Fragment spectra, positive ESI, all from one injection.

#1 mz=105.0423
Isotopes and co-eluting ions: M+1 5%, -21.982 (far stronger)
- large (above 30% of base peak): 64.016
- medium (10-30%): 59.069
Best ion formula, uncertain: C4H6N2Na+. Estimated probability 0.65. Retention time: 1179 s. Energy setting: 53.
Peak formulas, by exact mass: 64.016: C2H3NNa+ (C2H3N lost)

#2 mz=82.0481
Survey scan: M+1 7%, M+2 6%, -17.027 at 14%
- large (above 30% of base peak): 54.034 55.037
Composition C4H5N2+; not identified further. What was isolated is the M+1 isotope of that ion. Retention time: 1179 s. Energy setting: 53.

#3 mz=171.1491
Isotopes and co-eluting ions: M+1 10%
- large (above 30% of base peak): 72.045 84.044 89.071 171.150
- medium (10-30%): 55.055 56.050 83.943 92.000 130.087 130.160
[M+H]+ of C9H18N2O; best candidate, uncertain: 3-Cyclohexyl-1,1-dimethylurea, CN(C)C(=O)NC1CCCCC1. Estimated probability 0.60. Retention time: 1179 s. Energy setting: 53.
Possible structures for C9H18N2O [M+H]+ (probability): 3-Cyclohexyl-1,1-dimethylurea, CN(C)C(=O)NC1CCCCC1, p=0.60; N,N,4,4,6-pentamethyl-5,6-dihydro-1,3-oxazin-2-amine, CC1CC(C)(C)N=C(N(C)C)O1, p=0.10; not listed, p=0.30
Peak formulas, by exact mass: 171.150: C9H19N2O+ precursor; 89.071: C3H9N2O+ (C6H10 lost); 84.044: C4H6NO+ (C5H13N lost); 72.045: C3H6NO+ (C6H13N lost); 56.050: C3H6N+ (C6H13NO lost); 55.055: C4H7+ (C5H12N2O lost)

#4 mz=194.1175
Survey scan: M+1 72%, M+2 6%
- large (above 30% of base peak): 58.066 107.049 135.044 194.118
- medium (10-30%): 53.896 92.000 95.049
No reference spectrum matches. Formula: undetermined. Mass differences fit C3H9N to 135.044. Retention time: 1180 s. Energy setting: 53.

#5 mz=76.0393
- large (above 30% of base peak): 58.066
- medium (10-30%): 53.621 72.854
Composition C2H6NO2+; not identified further. This scan alone may not settle the call. Some main peaks are unassigned, so the spectrum may be mixed. Retention time: 1182 s. Energy setting: 53.

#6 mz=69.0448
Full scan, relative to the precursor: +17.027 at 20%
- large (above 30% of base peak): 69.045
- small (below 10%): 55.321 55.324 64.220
Composition C3H5N2+; not identified further. Possibly formed in the source. Retention time: 1183 s. Energy setting: 53.

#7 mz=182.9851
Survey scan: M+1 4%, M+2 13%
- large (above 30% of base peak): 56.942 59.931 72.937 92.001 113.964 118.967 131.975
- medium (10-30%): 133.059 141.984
Reads as inorganic or metal-containing ion. Estimated probability 0.80. Retention time: 1185 s. Energy setting: 53.

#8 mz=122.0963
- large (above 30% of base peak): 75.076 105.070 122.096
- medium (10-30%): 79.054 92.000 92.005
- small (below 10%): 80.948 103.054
Composition C8H12N+; not identified further. The spectrum may be mixed. Retention time: 1186 s. Energy setting: 53.

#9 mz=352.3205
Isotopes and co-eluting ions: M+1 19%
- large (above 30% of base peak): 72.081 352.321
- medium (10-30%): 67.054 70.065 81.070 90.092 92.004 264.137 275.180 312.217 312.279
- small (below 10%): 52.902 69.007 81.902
[M+H]+ of C22H41NO2; a weak lead is 2-(dimethylamino)ethyl (9Z,12Z)-octadeca-9,12-dienoate, CCCCCC=CCC=CCCCCCCCC(=O)OCCN(C)C or something close to it. This scan alone may not settle the call. Estimated probability 0.51. Retention time: 1186 s. Energy setting: 53.
Possible structures for C22H41NO2 [M+H]+ (probability): 2-(dimethylamino)ethyl (9Z,12Z)-octadeca-9,12-dienoate, CCCCCC=CCC=CCCCCCCCC(=O)OCCN(C)C, p=0.51; N-(1-hydroxybutan-2-yl)octadeca-9,12-dienamide, CCCCCC=CCC=CCCCCCCCC(=O)NC(CC)CO, p=0.04; not listed, p=0.45
Peak formulas, by exact mass: 352.321: C22H42NO2+ precursor; 90.092: C4H12NO+; 81.070: C6H9+; 72.081: C4H10N+; 70.065: C4H8N+; 67.054: C5H7+

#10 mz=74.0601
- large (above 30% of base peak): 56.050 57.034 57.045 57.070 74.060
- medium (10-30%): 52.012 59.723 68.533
Composition C3H8NO+; not identified further. This scan alone may not settle the call. The spectrum may be mixed. Retention time: 1188 s. Energy setting: 53.

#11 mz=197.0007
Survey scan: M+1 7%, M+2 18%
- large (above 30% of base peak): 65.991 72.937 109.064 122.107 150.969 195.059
Reads as inorganic or metal-containing ion. This scan alone may not settle the call. Estimated probability 0.78. Retention time: 1189 s. Energy setting: 53.

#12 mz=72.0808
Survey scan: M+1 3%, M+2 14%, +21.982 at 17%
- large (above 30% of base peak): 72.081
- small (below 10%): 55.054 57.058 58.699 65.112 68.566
Likely formula C4H9N ([M+H]+, ion C4H10N+). Estimated probability 0.90. Retention time: 1189 s. Energy setting: 53.
Possible structures (probability): Pyrrolidine, C1CCNC1 as [M+H]+, p=0.42; 1-amino-2-methylpropan-2-ol, CC(C)(O)CN as [M+H-H2O]+, p=0.05; not listed, p=0.53
Peak formulas, by exact mass: 72.081: C4H10N+ precursor; 55.054: C4H7+ (NH3 lost)

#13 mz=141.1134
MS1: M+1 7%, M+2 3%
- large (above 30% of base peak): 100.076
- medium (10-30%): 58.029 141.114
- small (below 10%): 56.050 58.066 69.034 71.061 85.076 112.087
Composition C6H13N4+; not identified further. Retention time: 1192 s. Energy setting: 53.

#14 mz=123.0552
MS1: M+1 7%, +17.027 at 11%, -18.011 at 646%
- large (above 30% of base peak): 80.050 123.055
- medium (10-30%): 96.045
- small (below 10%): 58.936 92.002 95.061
[M+H]+ of C6H6N2O, probably Nicotinamide, NC(=O)c1cccnc1. Likely class: Pyridines and derivatives. Estimated probability 0.88. Retention time: 1192 s. Energy setting: 53.
Possible structures for C6H6N2O [M+H]+ (probability): Nicotinamide, NC(=O)c1cccnc1, p=0.88; Isonicotinamide, NC(=O)c1ccncc1, p=0.04; not listed, p=0.08
Peak formulas, by exact mass: 123.055: C6H7N2O+ precursor; 96.045: C5H6NO+ (HCN lost); 95.061: C5H7N2+ (CO lost); 80.050: C5H6N+ (HNCO lost)

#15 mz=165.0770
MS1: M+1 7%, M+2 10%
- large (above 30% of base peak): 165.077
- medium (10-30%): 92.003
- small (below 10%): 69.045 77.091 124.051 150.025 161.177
Composition C7H9N4O+; not identified further. This scan alone may not settle the call. Retention time: 1192 s. Energy setting: 53.

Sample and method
Instrument: Thermo Q Exactive Orbitrap
Run type: blank
Project: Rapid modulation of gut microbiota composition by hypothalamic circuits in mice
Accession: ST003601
